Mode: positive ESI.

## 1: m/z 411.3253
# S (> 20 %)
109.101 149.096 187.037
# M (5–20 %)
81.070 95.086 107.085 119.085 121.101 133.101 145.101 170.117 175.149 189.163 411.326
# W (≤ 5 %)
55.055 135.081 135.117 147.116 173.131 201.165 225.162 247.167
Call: The ion is C28H43O2+. This scan alone may not settle the call. Retention 369 s.

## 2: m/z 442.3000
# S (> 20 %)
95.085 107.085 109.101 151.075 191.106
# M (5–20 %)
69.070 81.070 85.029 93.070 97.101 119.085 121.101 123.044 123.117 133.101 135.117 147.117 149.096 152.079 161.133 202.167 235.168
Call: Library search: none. Formula candidates: C20H44NO9+, score 0.59. The first would be C20H40O9 as [M+NH4]+. Under C20H44NO9+: assigned ions: 191.106 C12H15O2+, 161.133 C12H17+, 151.075 C9H11O2+, 149.096 C10H13O+, 147.117 C11H15+, 135.117 C10H15+, 133.101 C10H13+, 123.117 C9H15+, 123.044 C7H7O2+, 121.101 C9H13+, 119.085 C9H11+, 109.101 C8H13+, 107.085 C8H11+, 97.101 C7H13+, 95.085 C7H11+, 93.070 C7H9+, 85.029 C4H5O2+, 81.070 C6H9+, 69.070 C5H9+. Retention 371 s.

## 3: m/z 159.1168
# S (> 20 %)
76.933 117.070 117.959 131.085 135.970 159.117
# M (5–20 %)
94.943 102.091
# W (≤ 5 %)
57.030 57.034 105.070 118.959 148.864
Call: The ion is C12H15+. Another ion of the same compound would help confirm this. Some main peaks are unassigned, so the spectrum may be mixed. Retention 374 s.

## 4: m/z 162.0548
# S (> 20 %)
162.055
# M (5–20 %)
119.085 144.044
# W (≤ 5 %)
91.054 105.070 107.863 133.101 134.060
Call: Likely formula C9H7NO2 ([M+H]+, ion C9H8NO2+). Retention 377 s.

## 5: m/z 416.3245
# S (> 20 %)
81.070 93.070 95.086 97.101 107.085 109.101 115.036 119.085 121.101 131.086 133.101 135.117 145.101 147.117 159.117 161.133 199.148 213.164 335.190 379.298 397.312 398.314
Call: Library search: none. No formula scored well. Precursor loses H2O to 398.314. Low-mass fragments fit 161.133 C12H17+, 159.117 C12H15+, 147.117 C11H15+, 145.101 C11H13+, 135.117 C10H15+, 133.101 C10H13+, 121.101 C9H13+, 119.085 C9H11+, 109.101 C8H13+, 107.085 C8H11+, 97.101 C7H13+, 95.086 C7H11+, 93.070 C7H9+, 81.070 C6H9+. Retention 380 s.

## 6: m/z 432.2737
# S (> 20 %)
145.060 262.144 [C15H20NO3+] 308.148 [C16H22NO5+] 364.213 [C20H30NO5+ (C5H8 lost)]
# M (5–20 %)
69.070 [C5H9+] 95.085 [C7H11+] 105.070 [C8H9+] 106.050 [C3H8NO3+] 109.101 [C8H13+] 356.137 397.311 402.456 432.273 [precursor]
# W (≤ 5 %)
52.943 58.997 78.883 106.087 185.196 391.111
Call: Likely formula C25H37NO5 ([M+H]+, ion C25H38NO5+). Retention 381 s.

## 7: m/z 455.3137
# S (> 20 %)
165.091 [C10H13O2+] 455.314 [precursor]
# M (5–20 %)
119.085 [C9H11+] 149.132 [C11H17+]
# W (≤ 5 %)
69.070 [C5H9+] 95.085 [C7H11+] 133.101 [C10H13+] 264.006 315.275 328.149
Call: Tentative composition C29H43O4+. Retention 381 s.

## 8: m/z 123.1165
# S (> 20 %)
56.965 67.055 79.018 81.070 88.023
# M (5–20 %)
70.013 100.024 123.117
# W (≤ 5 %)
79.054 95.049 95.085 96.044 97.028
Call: Tentative composition C9H15+. Some main peaks are unassigned, so the spectrum may be mixed. Retention 382 s.

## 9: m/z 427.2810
# S (> 20 %)
427.280 [precursor]
# M (5–20 %)
69.070 [C5H9+] 81.070 [C6H9+] 95.086 [C7H11+] 107.085 [C8H11+] 109.101 [C8H13+] 121.101 [C9H13+] 149.096 [C10H13O+] 161.133 [C12H17+] 165.091 [C10H13O2+] 201.163 [C15H21+]
# W (≤ 5 %)
102.072 115.036 [C3H8NaO3+] 119.086 [C9H11+] 135.116 149.133 [C11H17+] 159.117 [C12H15+] 165.199 166.094 175.149 193.158 [C13H21O+] 345.789
Call: Tentative composition C25H40NaO4+. Retention 385 s.

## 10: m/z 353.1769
# S (> 20 %)
333.150 335.167 [C19H27O3S+ (H2O lost)] 353.178 [precursor]
# M (5–20 %)
64.062 132.163 152.999 153.106
# W (≤ 5 %)
77.084 170.083
Call: Tentative composition C19H29O4S+. This scan alone may not settle the call. Retention 388 s.

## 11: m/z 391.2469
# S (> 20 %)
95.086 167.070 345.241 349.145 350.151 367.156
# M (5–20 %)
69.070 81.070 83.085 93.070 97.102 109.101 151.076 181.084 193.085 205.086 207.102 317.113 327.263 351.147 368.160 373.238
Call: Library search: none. No formula scored well. Precursor loses H2O to 373.238, CH2O2 to 345.241. Low-mass fragments fit 151.076 C9H11O2+, 109.101 C8H13+, 95.086 C7H11+, 93.070 C7H9+, 83.085 C6H11+, 81.070 C6H9+, 69.070 C5H9+. Retention 389 s.

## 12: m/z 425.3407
# S (> 20 %)
95.086 [C7H11+] 109.101 [C8H13+] 165.091 [C10H13O2+] 425.341 [precursor]
# M (5–20 %)
69.070 [C5H9+] 81.070 [C6H9+] 83.085 [C6H11+] 107.085 [C8H11+] 123.116 [C9H15+] 149.132 [C11H17+] 151.074 [C9H11O2+] 159.117 [C12H15+] 161.132 [C12H17+] 191.107 [C12H15O2+] 205.122 [C13H17O2+]
# W (≤ 5 %)
105.069 [C8H9+] 121.101 [C9H13+] 137.132 [C10H17+] 147.116 [C11H15+] 364.212
Call: Tentatively alpha-Tocotrienol, CC(C)=CCCC(C)=CCCC(C)=CCCC1(C)CCc2c(C)c(O)c(C)c(C)c2O1 (C29H44O2, [M+H]+). Likely class: Prenol lipids. Retention 389 s.
Ranked candidates for C29H44O2 [M+H]+: alpha-Tocotrienol, CC(C)=CCCC(C)=CCCC(C)=CCCC1(C)CCc2c(C)c(O)c(C)c(C)c2O1 63%; C=CC(=C(C)CCC=C(C)CCCC(C)C)C1(C)CCc2c(C)c(O)c(C)c(C)c2O1 3%; other 34%

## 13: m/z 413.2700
# S (> 20 %)
165.091 [C10H13O2+]
# M (5–20 %)
81.070 [C6H9+] 93.070 [C7H9+] 95.086 [C7H11+] 107.085 [C8H11+] 109.101 [C8H13+] 121.101 [C9H13+] 127.075 [C7H11O2+] 135.117 [C10H15+] 147.117 [C11H15+] 159.117 [C12H15+] 166.095 177.091 [C11H13O2+] 177.127 [C12H17O+] 187.037 189.091 [C12H13O2+] 191.106 [C12H15O2+] 203.107 [C13H15O2+] 205.122 [C13H17O2+] 217.122 [C14H17O2+] 231.138 [C15H19O2+]
# W (≤ 5 %)
243.138
Call: Tentative composition C26H37O4+. Retention 391 s.

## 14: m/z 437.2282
# S (> 20 %)
187.036 [C9H8NaO3+] 273.182 [C16H26NaO2+] 396.226 [C23H33NaO4+•]
# M (5–20 %)
105.069 [C8H9+] 274.184 437.228 [precursor]
# W (≤ 5 %)
67.054 [C5H7+] 121.101 159.117 [C12H15+] 165.092
Call: Likely formula C25H34O5 ([M+Na]+, ion C25H34NaO5+). Retention 392 s.

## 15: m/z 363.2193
# S (> 20 %)
57.070 [C4H9+] 71.086 [C5H11+] 73.029 [C3H5O2+] 85.101 [C6H13+] 105.000 [C3H5O2S+]
# M (5–20 %)
55.018 [C3H3O+] 177.021 [C6H9O4S+] 226.021
# W (≤ 5 %)
69.070 89.060 123.011
Call: Tentative composition C18H35O5S+. Retention 393 s.
Ranked candidates for C18H34O5S [M+H]+: CCCCCCCCCCCCOC(=O)CCS(=O)CCC(=O)O (in silico) 17%; other 83%

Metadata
Organism or sample type: Homo sapiens
Acquired on: Q Exactive
Study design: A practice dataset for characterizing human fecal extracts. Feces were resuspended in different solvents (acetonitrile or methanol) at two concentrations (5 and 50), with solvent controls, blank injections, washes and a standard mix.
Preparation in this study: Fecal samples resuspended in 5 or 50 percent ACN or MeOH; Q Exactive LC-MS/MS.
Extract: 5% methanol
Material: feces
Project: Fecal characterization test dataset
